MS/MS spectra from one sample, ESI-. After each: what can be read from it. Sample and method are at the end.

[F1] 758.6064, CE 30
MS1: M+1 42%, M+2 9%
88.0041;3
89.0242;5 <C3H5O3->
121.0299;3
281.2487;43 <C18H33O2->
282.2520;4
295.2643;28 <C19H35O2->
296.2687;4
309.2799;100 <C20H37O2->
310.2834;8
448.3216;6
466.3299;9 <C23H49NO6P->
480.3427;3
494.3640;4
668.6177;5
758.6073;24 <C43H85NO7P- (precursor)>
Best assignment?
Probably PE O-38:1, C43H86NO7P, as [M-H]-. (p = 0.84). It comes off at 1074 s.

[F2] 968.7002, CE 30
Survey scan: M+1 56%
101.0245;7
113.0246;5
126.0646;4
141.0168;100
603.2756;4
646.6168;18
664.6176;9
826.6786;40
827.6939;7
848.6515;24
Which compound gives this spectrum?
Not annotated. It comes off at 1074 s.

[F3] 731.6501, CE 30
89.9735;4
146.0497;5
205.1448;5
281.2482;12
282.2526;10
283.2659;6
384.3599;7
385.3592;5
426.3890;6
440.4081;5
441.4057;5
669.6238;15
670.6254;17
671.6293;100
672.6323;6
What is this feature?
Ranked ion formulas (unconfirmed): C42H87N2O7- (score 0.25, explains 48%). Mass differences fit C2H4O2 to 671.6293. The spectrum may be mixed. It comes off at 1073 s.

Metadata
Organism or sample type: Caenorhabditis elegans
Acquired on: Thermo Orbitrap ID-X Tribrid
Material: whole worms (day 1 adults)
Method: negative mode lipidomics, C18
Genotype: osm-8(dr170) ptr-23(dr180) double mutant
Medium: NGM plates with OP50, 51 mM NaCl
Time: day 1 adult
Run details: sample source: C.Elegans tissue
Study: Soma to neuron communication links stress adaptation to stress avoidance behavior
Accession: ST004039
